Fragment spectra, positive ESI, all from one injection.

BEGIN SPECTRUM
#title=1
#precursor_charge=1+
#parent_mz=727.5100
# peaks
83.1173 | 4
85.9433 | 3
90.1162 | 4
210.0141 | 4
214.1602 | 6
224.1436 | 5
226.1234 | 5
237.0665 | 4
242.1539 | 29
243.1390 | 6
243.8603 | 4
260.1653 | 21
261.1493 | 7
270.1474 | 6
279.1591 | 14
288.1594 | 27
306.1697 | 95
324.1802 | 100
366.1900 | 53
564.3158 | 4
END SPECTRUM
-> Best ion formula, uncertain: C40H73NO8P+. What was isolated is the M+1 isotope of that ion. Confidence 0.56. tR 5.9 min.

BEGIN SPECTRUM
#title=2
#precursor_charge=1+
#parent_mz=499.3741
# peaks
107.0492 | 4
121.1011 | 3
145.1012 | 3
147.1173 | 3
162.1276 | 5 <C11H16N+>
163.1118 | 11 <C11H15O+>
181.1224 | 5 <C11H17O2+>
190.1227 | 24 <C12H16NO+>
191.1066 | 3
208.1332 | 15 <C12H18NO2+>
209.1175 | 5 <C12H17O3+>
218.1178 | 8 <C13H16NO2+>
236.1281 | 76 <C13H18NO3+>
254.1386 | 100 <C13H20NO4+>
310.2005 | 18 <C17H28NO4+>
335.2174 | 3
366.2635 | 3
END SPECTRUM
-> Best ion formula, uncertain: C27H51N2O6+. Confidence 0.61. tR 5.7 min.

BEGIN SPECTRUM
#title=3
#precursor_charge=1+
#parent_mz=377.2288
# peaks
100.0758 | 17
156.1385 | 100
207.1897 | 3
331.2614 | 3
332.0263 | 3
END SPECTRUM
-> Fragments with one fitting formula: 156.1385 C9H18NO+, 100.0758 C5H10NO+. Formula candidates: C17H33N2O7+ 0.49. tR 5.7 min.

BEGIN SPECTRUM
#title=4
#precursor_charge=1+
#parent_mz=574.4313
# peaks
100.0214 | 28
116.0165 | 100
123.0806 | 5 <C8H11O+>
141.0552 | 3
151.0757 | 31 <C9H11O2+>
167.0699 | 3
169.0495 | 34 <C8H9O4+>
169.0864 | 13 <C9H13O3+>
179.0704 | 11 <C10H11O3+>
195.0648 | 29 <C10H11O4+>
197.0804 | 24 <C10H13O4+>
223.0597 | 22 <C11H11O5+>
241.0708 | 73 <C11H13O6+>
259.0800 | 7
259.1700 | 8 <C17H23O2+>
291.1158 | 4
297.1315 | 15
315.1427 | 8 <C15H23O7+>
347.1778 | 11
445.1949 | 17
487.2061 | 4
543.2676 | 15
END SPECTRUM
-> C31H60NO8+; most likely C31H56O8 as [M+NH4]+. No structure assigned. Confidence 0.81. tR 5.8 min.

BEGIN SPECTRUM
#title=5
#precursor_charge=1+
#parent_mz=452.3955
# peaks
83.0857 | 3
85.1013 | 16 <C6H13+>
89.0598 | 100
97.1011 | 3
133.0860 | 50
149.0237 | 3
151.0964 | 5 <C6H15O4+>
177.1120 | 11
195.1227 | 3
239.1491 | 25 <C10H23O6+>
285.2784 | 3
435.3684 | 19 <C24H51O6+ (loss of NH3)>
447.3467 | 5
END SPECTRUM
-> Tentatively CCCCCCCCCCCCCCOCCOCCOCCOCCOCCO or a related isomer (C24H50O6, [M+NH4]+). Confidence 0.55. tR 5.7 min.
Candidates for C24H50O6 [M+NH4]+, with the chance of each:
  CCCCCCCCCCCCCCOCCOCCOCCOCCOCCO 0.55
  none of these 0.45

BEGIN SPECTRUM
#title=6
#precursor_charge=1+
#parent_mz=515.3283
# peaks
197.0362 | 8 <C9H10O3P+>
215.0469 | 2
291.0773 | 33 <C15H16O4P+>
347.1409 | 54 <C19H24O4P+>
403.2033 | 100 <C23H32O4P+>
459.2656 | 52 <C27H40O4P+ (loss of C4H8)>
515.3264 | 15 <C31H48O4P+ (precursor)>
END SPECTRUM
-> C31H48O4P+; most likely C31H47O4P as [M+H]+. No structure assigned. Confidence 0.84. tR 5.9 min.

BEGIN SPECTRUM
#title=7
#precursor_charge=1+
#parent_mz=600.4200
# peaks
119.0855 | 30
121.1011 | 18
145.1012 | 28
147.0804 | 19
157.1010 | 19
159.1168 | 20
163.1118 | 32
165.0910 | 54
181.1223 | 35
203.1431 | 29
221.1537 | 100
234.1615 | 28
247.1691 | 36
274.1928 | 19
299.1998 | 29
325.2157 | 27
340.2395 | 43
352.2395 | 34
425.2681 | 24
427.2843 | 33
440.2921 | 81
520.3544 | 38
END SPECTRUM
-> Fragments with one fitting formula: 159.1168 C12H15+, 157.1010 C12H13+, 145.1012 C11H13+, 121.1011 C9H13+, 119.0855 C9H11+. tR 5.8 min.

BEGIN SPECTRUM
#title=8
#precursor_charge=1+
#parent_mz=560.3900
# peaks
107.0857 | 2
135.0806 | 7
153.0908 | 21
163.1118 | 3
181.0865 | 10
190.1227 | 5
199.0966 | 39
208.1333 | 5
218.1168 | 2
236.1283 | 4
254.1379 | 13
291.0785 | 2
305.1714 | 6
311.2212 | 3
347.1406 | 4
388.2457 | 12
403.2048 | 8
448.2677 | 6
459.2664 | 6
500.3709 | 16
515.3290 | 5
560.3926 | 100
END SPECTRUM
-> Mass differences fit C2H4O2 to 500.3709. Fragments with one fitting formula: 135.0806 C9H11O+. Formula candidates: C28H54N3O8+ 0.22. tR 5.9 min.

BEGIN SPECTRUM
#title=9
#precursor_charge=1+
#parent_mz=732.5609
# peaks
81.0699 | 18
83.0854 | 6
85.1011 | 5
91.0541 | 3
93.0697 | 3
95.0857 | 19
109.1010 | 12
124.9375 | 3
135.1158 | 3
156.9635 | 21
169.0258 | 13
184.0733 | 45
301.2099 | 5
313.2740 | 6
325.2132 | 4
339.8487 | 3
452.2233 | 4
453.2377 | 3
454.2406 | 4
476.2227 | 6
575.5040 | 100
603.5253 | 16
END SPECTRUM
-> Fragments with one fitting formula: 109.1010 C8H13+, 95.0857 C7H11+, 85.1011 C6H13+, 83.0854 C6H11+, 81.0699 C6H9+. tR 5.7 min.

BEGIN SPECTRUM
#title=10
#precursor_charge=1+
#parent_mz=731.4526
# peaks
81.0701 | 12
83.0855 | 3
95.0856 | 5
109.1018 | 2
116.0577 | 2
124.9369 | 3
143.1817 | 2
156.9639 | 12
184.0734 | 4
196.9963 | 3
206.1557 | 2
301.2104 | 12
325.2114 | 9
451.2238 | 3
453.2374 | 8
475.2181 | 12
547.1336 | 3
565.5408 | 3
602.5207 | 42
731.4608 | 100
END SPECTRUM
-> Fragments with one fitting formula: 109.1018 C8H13+, 95.0856 C7H11+, 83.0855 C6H11+, 81.0701 C6H9+. tR 5.8 min.

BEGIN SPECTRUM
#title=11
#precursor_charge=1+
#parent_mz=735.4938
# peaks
81.0701 | 17 <C6H9+>
93.0705 | 4 <C7H9+>
95.0855 | 6 <C7H11+>
108.1449 | 4
109.1010 | 5 <C8H13+>
134.9818 | 100 <CH5NaO4P+>
139.8326 | 3
155.1857 | 3
224.2237 | 4
248.7910 | 4
575.2689 | 4
601.5148 | 20 <C37H70NaO4+>
623.3997 | 8
623.5004 | 94
645.2500 | 4
735.4937 | 47 <C40H73NaO8P+ (precursor)>
END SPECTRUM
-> Best ion formula, uncertain: C40H73NaO8P+. Another ion of the same compound would help confirm this. Confidence 0.66. tR 5.8 min.

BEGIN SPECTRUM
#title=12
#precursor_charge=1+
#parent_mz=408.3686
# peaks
83.0858 | 2
85.1013 | 17 <C6H13+>
89.0598 | 100
97.1013 | 3
107.0702 | 9 <C4H11O3+>
133.0860 | 46
151.0963 | 6 <C6H15O4+>
177.1122 | 11
195.1228 | 46 <C8H19O5+>
285.2788 | 2
391.3421 | 30 <C22H47O5+ (loss of NH3)>
END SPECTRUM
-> Tentatively 2-[2-[2-(2-tetradecoxyethoxy)ethoxy]ethoxy]ethanol, CCCCCCCCCCCCCCOCCOCCOCCOCCO or a related isomer (C22H46O5, [M+NH4]+). Confidence 0.69. tR 5.7 min.
Candidates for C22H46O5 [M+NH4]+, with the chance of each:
  2-[2-[2-(2-tetradecoxyethoxy)ethoxy]ethoxy]ethanol, CCCCCCCCCCCCCCOCCOCCOCCOCCO 0.69
  none of these 0.31

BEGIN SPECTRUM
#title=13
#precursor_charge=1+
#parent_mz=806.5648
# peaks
79.0543 | 5 <C6H7+>
81.0701 | 14 <C6H9+>
83.0855 | 6 <C6H11+>
86.0965 | 40 <C5H12N+>
91.0542 | 5 <C7H7+>
93.0700 | 8 <C7H9+>
95.0855 | 14 <C7H11+>
105.0700 | 7 <C8H9+>
107.0856 | 5 <C8H11+>
109.1014 | 5 <C8H13+>
121.1014 | 6 <C9H13+>
133.1010 | 7 <C10H13+>
146.9818 | 100 <C2H5NaO4P+>
147.1168 | 5 <C11H15+>
275.1998 | 13
335.2574 | 22
349.2387 | 5 <C21H33O4+>
601.5188 | 13
609.4513 | 25
623.5012 | 63
747.4932 | 33 <C41H73NaO8P+ (loss of C3H9N)>
806.5663 | 32 <C44H82NNaO8P+ (precursor)>
END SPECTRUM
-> C44H82NNaO8P+; most likely C44H82NO8P as [M+Na]+. No structure assigned. This scan alone may not settle the call. Confidence 0.78. tR 5.8 min.

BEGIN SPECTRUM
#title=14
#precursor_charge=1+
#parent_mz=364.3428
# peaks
85.1014 | 16 <C6H13+>
89.0598 | 100
107.0704 | 3
133.0860 | 27
151.0966 | 78 <C6H15O4+>
347.3160 | 20 <C20H43O4+ (loss of NH3)>
END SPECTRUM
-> Tentatively 2-[2-(2-tetradecoxyethoxy)ethoxy]ethanol, CCCCCCCCCCCCCCOCCOCCOCCO or a related isomer (C20H42O4, [M+NH4]+). Confidence 0.61. tR 5.7 min.
Candidates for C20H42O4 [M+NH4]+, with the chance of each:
  2-[2-(2-tetradecoxyethoxy)ethoxy]ethanol, CCCCCCCCCCCCCCOCCOCCOCCO 0.61
  none of these 0.39

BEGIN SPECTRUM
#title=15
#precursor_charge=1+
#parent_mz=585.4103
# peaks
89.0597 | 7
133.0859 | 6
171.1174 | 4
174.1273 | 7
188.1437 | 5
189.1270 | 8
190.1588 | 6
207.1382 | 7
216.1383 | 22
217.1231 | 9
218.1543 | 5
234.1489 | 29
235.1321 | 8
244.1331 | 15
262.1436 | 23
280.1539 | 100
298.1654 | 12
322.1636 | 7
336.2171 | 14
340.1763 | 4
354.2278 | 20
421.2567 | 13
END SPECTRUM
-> Fragments with one fitting formula: 174.1273 C12H16N+, 89.0597 C4H9O2+. Formula candidates: C31H57N2O8+ 0.33. tR 5.7 min.

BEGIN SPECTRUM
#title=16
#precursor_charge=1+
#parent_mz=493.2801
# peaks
79.1071 | 2
98.0964 | 10 <C6H12N+>
100.0757 | 3 <C5H10NO+>
112.1120 | 3 <C7H14N+>
119.0491 | 9 <C8H7O+>
120.0571 | 4 <C8H8O+•>
121.0019 | 2
122.9171 | 2
133.1534 | 2
155.1181 | 19 <C8H15N2O+>
212.1759 | 3 <C11H22N3O+>
214.1915 | 4 <C11H24N3O+>
229.2019 | 12 <C11H25N4O+>
251.0704 | 13 <C16H11O3+>
265.0852 | 29 <C17H13O3+>
270.0071 | 2
322.1432 | 9 <C20H20NO3+>
360.9343 | 2
450.2399 | 4 <C26H32N3O4+ (loss of C2H5N)>
464.2543 | 8 <C27H34N3O4+ (loss of CH3N)>
476.2554 | 4 <C28H34N3O4+ (loss of NH3)>
493.2807 | 100 <C28H37N4O4+ (precursor)>
END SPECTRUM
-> Tentatively O=C1C2c3cc(ccc3OC2c2ccc(O)cc2)C2CC(O)=NCCCN1CCCCNCCCN2 or a related isomer (C28H36N4O4, [M+H]+). Class: 2-arylbenzofuran flavonoids. Confidence 0.52. tR 5.7 min.
Candidates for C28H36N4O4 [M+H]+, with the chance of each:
  O=C1C2c3cc(ccc3OC2c2ccc(O)cc2)C2CC(O)=NCCCN1CCCCNCCCN2 0.35
  O=C1CC2NCCCNCCCCN(CCCN1)C(=O)C=Cc1ccc(O)c(c1)Oc1ccc2cc1 0.12
  O=C1CC2NCCCNCCCCN(CCCN1)C(=O)C1c3c(cccc32)OC1c1ccc(O)cc1 0.11
  O=C1CC2NCCCCNCCCN(CCCN1)C(=O)C1c3cc2ccc3OC1c1ccc(O)cc1 0.06
  none of these 0.36

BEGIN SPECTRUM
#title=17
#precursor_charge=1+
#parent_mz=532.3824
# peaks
81.0697 | 8 <C6H9+>
118.0145 | 8 <C3H4NO4+>
123.0806 | 14 <C8H11O+>
167.0706 | 18 <C9H11O3+>
195.0653 | 33 <C10H11O4+>
195.0993 | 19
196.1030 | 9
213.0758 | 100 <C10H13O5+>
269.1385 | 51 <C14H21O5+>
287.1451 | 10 <C12H24NaO6+>
END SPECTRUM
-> Best ion formula, uncertain: C26H55NNaO8+. Another ion of the same compound would help confirm this. Confidence 0.78. tR 5.8 min.

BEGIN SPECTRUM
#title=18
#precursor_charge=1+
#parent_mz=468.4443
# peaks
79.9227 | 1
81.0698 | 2
83.0858 | 2
85.0647 | 6 <C5H9O+>
89.0592 | 2
95.0851 | 2
102.0912 | 17 <C5H12NO+>
109.1010 | 2
123.1165 | 2
133.0863 | 2
175.0131 | 1
184.1693 | 2
205.7916 | 1
311.2936 | 45 <C20H39O2+>
328.3208 | 8 <C20H42NO2+>
339.2903 | 2
368.3527 | 62 <C23H46NO2+>
468.4409 | 100 <C29H58NO3+ (precursor)>
END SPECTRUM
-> Likely CCCCCCCCCCCCCCCCCC(=O)OCCN1C(C)(C)CC(O)CC1(C)C or a close isomer (C29H57NO3, [M+H]+). Confidence 0.70. tR 5.8 min.
Candidates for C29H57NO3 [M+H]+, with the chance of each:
  CCCCCCCCCCCCCCCCCC(=O)OCCN1C(C)(C)CC(O)CC1(C)C 0.70
  none of these 0.30

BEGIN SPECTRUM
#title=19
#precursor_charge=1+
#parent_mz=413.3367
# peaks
83.0864 | 4
95.0855 | 5 <C7H11+>
109.1012 | 8 <C8H13+>
121.1008 | 6 <C9H13+>
136.1122 | 35 <C9H14N+>
137.0963 | 5 <C9H13O+>
150.0914 | 15 <C9H12NO+>
155.1066 | 17 <C9H15O2+>
164.1067 | 17 <C10H14NO+>
168.1016 | 18 <C9H14NO2+>
182.1176 | 45 <C10H16NO2+>
192.1016 | 6 <C11H14NO2+>
200.1281 | 17 <C10H18NO3+>
210.1125 | 84 <C11H16NO3+>
213.9986 | 4
228.1231 | 100 <C11H18NO4+>
266.1750 | 22
331.7367 | 3
END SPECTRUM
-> Best ion formula, uncertain: C23H45N2O4+. Confidence 0.78. tR 5.7 min.

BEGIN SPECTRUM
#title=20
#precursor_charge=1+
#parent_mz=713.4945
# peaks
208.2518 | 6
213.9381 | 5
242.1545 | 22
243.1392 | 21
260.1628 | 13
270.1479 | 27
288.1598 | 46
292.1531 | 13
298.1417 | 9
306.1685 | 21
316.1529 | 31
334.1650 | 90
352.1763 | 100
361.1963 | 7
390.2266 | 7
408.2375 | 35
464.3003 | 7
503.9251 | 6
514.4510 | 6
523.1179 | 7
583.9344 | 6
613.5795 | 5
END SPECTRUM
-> Formula candidates: C38H69N2O10+ 0.08. tR 5.8 min.

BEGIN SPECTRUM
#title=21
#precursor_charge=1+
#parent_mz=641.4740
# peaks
171.1166 | 2
188.1434 | 3
189.1275 | 7 <C13H17O+>
190.1591 | 4 <C13H20N+>
207.1379 | 10 <C13H19O2+>
216.1384 | 15 <C14H18NO+>
217.1226 | 4
218.1542 | 3
234.1488 | 34 <C14H20NO2+>
235.1328 | 11 <C14H19O3+>
244.1330 | 8 <C15H18NO2+>
253.1430 | 7 <C14H21O4+>
262.1433 | 19 <C15H20NO3+>
280.1539 | 100 <C15H22NO4+>
298.1643 | 43 <C15H24NO5+>
340.1766 | 5 <C17H26NO6+>
410.2912 | 5 <C23H40NO5+>
447.3473 | 2
END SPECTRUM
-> Best ion formula, uncertain: C35H65N2O8+. Confidence 0.67. tR 5.8 min.

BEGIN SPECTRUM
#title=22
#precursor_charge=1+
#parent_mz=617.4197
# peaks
83.0856 | 29 <C6H11+>
93.0697 | 11 <C7H9+>
105.0699 | 10 <C8H9+>
107.0856 | 26 <C8H11+>
119.0855 | 13 <C9H11+>
121.1012 | 12 <C9H13+>
123.0804 | 13 <C8H11O+>
125.0961 | 11 <C8H13O+>
133.1011 | 13 <C10H13+>
143.0853 | 10 <C11H11+>
145.1014 | 21 <C11H13+>
147.0806 | 20 <C10H11O+>
151.0757 | 13 <C9H11O2+>
157.1012 | 16 <C12H13+>
159.1168 | 16 <C12H15+>
165.0910 | 65 <C10H13O2+>
181.1227 | 14 <C11H17O2+>
197.1325 | 10 <C15H17+>
203.1436 | 21 <C14H19O+>
209.1324 | 10 <C16H17+>
211.1478 | 10 <C16H19+>
221.1534 | 100 <C14H21O2+>
END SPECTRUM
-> C40H57O5+; most likely C40H56O5 as [M+H]+. No structure assigned. Class: Prenol lipids. Confidence 0.88. tR 5.6 min.

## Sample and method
Organism or sample type: Zea mays
Instrument: Q-Exactive
Preparation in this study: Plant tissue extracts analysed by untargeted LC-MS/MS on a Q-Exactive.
Run details: time: time point T3; treatment: uninoculated control; material: sprout
Study: Corn Time Laps II
Repository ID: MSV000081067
